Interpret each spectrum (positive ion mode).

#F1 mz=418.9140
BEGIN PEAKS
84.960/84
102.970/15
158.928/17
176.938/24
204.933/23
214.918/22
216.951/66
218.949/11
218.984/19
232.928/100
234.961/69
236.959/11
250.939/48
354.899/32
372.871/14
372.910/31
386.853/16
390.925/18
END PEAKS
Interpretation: Reads as inorganic or metal-containing ion. Eluted at 34 s.

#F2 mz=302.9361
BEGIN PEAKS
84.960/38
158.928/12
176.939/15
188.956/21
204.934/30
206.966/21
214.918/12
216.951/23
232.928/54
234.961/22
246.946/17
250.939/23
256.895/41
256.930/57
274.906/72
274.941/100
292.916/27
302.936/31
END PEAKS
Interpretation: Mass differences fit CO to 274.941, C2H4 to 274.906, CH2O2 to 256.930, C2H6O to 256.895. Eluted at 34 s.

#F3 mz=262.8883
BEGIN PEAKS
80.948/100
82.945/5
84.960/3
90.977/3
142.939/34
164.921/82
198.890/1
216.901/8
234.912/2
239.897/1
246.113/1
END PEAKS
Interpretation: Reads as inorganic or metal-containing ion. Eluted at 60 s.

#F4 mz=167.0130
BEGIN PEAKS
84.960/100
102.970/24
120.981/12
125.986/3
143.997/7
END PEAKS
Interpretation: Reads as inorganic or metal-containing ion. Eluted at 57 s.

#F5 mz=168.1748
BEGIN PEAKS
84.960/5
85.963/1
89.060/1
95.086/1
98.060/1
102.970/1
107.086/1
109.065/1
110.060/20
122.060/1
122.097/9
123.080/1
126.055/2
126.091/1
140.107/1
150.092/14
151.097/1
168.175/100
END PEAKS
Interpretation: Best ion formula, uncertain: C11H22N+. This spectrum alone may not be enough to confirm it. Eluted at 176 s.

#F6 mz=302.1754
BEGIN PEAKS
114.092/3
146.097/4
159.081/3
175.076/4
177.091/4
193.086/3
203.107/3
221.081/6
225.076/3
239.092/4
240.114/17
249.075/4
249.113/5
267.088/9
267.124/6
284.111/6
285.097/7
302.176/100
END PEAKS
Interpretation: Best ion formula, uncertain: C18H24NO3+. Eluted at 172 s.

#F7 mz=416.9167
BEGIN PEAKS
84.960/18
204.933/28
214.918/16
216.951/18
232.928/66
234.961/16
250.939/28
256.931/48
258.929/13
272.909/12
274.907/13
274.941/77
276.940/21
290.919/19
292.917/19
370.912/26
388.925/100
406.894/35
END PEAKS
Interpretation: Reads as inorganic or metal-containing ion. Eluted at 34 s.

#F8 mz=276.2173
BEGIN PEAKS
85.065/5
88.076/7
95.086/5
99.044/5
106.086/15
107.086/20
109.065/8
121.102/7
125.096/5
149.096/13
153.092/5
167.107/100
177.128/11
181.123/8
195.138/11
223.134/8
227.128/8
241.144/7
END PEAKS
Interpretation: Best ion formula, uncertain: C14H30NO4+. Eluted at 364 s.

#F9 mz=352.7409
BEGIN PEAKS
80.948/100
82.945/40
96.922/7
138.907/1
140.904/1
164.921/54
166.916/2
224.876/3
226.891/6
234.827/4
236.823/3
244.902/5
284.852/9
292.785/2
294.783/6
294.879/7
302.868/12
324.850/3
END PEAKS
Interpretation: Reads as inorganic or metal-containing ion. Eluted at 43 s.

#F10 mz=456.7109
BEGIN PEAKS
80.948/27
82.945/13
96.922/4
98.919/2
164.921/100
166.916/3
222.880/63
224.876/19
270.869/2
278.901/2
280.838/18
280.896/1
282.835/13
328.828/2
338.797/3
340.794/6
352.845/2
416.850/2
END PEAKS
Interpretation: Reads as inorganic or metal-containing ion. Eluted at 45 s.

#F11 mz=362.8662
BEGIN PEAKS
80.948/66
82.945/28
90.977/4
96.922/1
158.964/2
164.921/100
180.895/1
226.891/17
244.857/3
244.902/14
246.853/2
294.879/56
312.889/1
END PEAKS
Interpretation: Reads as inorganic or metal-containing ion. Eluted at 51 s.

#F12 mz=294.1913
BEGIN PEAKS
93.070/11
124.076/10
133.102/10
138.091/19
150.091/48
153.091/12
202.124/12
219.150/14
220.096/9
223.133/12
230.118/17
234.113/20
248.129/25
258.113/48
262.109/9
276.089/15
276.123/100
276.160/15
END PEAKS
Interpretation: Best ion formula, uncertain: C13H28NO6+. Another ion of the same compound would help confirm this. Eluted at 258 s.

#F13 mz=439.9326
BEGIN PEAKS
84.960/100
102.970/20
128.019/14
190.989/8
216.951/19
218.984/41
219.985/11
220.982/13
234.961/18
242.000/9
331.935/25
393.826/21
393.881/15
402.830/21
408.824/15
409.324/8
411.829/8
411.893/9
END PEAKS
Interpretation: Reads as inorganic or metal-containing ion. Eluted at 35 s.

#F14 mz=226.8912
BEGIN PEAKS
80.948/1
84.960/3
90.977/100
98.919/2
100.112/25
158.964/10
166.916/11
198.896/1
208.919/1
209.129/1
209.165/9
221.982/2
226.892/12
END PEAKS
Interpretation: Reads as inorganic or metal-containing ion. Eluted at 52 s.

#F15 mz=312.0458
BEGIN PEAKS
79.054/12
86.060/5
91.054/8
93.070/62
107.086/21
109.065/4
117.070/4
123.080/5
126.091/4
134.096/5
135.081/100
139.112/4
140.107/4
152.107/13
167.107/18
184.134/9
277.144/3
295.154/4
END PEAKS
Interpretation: By mass alone: 107.086 C8H11+, 93.070 C7H9+, 91.054 C7H7+, 86.060 C4H8NO+, 79.054 C6H7+. Formula candidates: C14H15ClNO3S+ (84% of fragment height); C13H15NO4PS+ (84% of fragment height). Eluted at 439 s.

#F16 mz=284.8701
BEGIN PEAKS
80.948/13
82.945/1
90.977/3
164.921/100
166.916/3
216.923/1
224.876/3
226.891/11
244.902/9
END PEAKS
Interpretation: Reads as inorganic or metal-containing ion. Eluted at 56 s.

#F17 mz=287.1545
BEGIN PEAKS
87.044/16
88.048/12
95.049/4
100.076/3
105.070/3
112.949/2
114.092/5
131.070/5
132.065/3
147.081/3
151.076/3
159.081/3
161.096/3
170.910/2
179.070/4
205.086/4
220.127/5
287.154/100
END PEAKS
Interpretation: By mass alone: 114.092 C6H12NO+, 105.070 C8H9+, 100.076 C5H10NO+, 87.044 C4H7O2+. Eluted at 166 s.

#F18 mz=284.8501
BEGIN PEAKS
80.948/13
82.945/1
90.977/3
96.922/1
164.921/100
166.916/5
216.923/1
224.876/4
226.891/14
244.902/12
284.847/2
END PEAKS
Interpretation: Reads as inorganic or metal-containing ion. Eluted at 52 s.

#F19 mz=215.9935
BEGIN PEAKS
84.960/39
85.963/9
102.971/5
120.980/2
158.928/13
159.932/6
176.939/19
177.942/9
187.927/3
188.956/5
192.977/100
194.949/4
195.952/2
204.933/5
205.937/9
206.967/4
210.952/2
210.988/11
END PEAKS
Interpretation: Reads as inorganic or metal-containing ion. Eluted at 33 s.

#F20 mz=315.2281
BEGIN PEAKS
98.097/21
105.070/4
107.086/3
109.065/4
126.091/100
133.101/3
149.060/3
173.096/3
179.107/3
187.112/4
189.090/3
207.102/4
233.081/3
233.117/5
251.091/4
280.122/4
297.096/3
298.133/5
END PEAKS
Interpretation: Best ion formula, uncertain: C16H31N2O4+. Eluted at 243 s.
Annotated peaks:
  98.097 = C6H12N+
  105.070 = C8H9+
  126.091 = C7H12NO+ loss of C9H19NO3

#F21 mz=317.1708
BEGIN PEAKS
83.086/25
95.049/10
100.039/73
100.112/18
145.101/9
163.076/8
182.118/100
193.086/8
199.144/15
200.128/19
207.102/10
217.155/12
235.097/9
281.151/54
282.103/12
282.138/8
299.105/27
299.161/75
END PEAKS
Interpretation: [M+H]+ of C14H24N2O6; best candidate, uncertain: O=C(O)CCC(=O)NCCCCCCNC(=O)CCC(=O)O. Class: Carboxylic acids and derivatives. Eluted at 206 s.
Chance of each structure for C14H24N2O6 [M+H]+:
  O=C(O)CCC(=O)NCCCCCCNC(=O)CCC(=O)O: 0.68
  none of these: 0.32
Annotated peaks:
  83.086 = C6H11+
  95.049 = C6H7O+
  100.039 = C4H6NO2+
  100.112 = C6H14N+
  145.101 = C11H13+ loss of C3H12N2O6
  163.076 = C10H11O2+ loss of C4H14N2O4
  182.118 = C10H16NO2+ loss of C4H9NO4
  193.086 = C11H13O3+ loss of C3H12N2O3
  199.144 = C10H19N2O2+ loss of C4H6O4
  200.128 = C10H18NO3+ loss of C4H7NO3
  207.102 = C12H15O3+ loss of C2H10N2O3
  217.155 = C10H21N2O3+ loss of C4H4O3
  235.097 = C13H15O4+ loss of CH10N2O2
  281.151 = C14H21N2O4+ loss of 2 H2O
  299.161 = C14H23N2O5+ loss of H2O

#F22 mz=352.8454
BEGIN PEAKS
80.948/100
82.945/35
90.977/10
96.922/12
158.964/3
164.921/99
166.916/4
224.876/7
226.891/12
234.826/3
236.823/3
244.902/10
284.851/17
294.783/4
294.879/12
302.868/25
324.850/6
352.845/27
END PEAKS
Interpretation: Reads as inorganic or metal-containing ion. Eluted at 51 s.

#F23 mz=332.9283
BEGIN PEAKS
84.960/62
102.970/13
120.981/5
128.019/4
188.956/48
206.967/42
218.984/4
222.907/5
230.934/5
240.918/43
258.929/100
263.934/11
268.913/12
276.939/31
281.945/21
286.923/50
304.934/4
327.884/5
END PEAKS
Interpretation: Reads as inorganic or metal-containing ion. Eluted at 35 s.

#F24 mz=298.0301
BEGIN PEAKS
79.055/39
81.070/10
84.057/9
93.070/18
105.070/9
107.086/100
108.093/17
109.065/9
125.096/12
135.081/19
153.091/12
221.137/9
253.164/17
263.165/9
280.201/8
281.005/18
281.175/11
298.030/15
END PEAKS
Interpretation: Mass differences fit NH3 to 281.005. By mass alone: 93.070 C7H9+, 81.070 C6H9+, 79.055 C6H7+. Eluted at 440 s.

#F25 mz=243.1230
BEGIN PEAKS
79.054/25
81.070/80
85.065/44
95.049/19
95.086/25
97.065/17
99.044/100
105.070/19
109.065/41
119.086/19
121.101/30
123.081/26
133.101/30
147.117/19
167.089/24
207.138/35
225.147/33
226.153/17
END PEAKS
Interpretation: Likely formula C12H18O5 ([M+H]+, ion C12H19O5+). Eluted at 404 s.
Annotated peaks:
  79.054 = C6H7+ loss of C6H12O5
  81.070 = C6H9+ loss of C6H10O5
  85.065 = C5H9O+ loss of C7H10O4
  95.049 = C6H7O+ loss of C6H12O4
  95.086 = C7H11+ loss of C5H8O5
  97.065 = C6H9O+ loss of C6H10O4
  99.044 = C5H7O2+ loss of C7H12O3
  105.070 = C8H9+ loss of C4H10O5
  109.065 = C7H9O+ loss of C5H10O4
  119.086 = C9H11+ loss of C3H8O5
  121.101 = C9H13+ loss of C3H6O5
  123.081 = C8H11O+ loss of C4H8O4
  133.101 = C10H13+ loss of C2H6O5
  147.117 = C11H15+ loss of CH4O5

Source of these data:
Source given for the study: environmental samples
Mass spectrometer: Q Exactive
Setting: coral reef
Material: reef water dissolved organic matter
Dataset: Moorea2021 Diel PearlJam Recharge
Tags: Coral reefs, DOM
Repository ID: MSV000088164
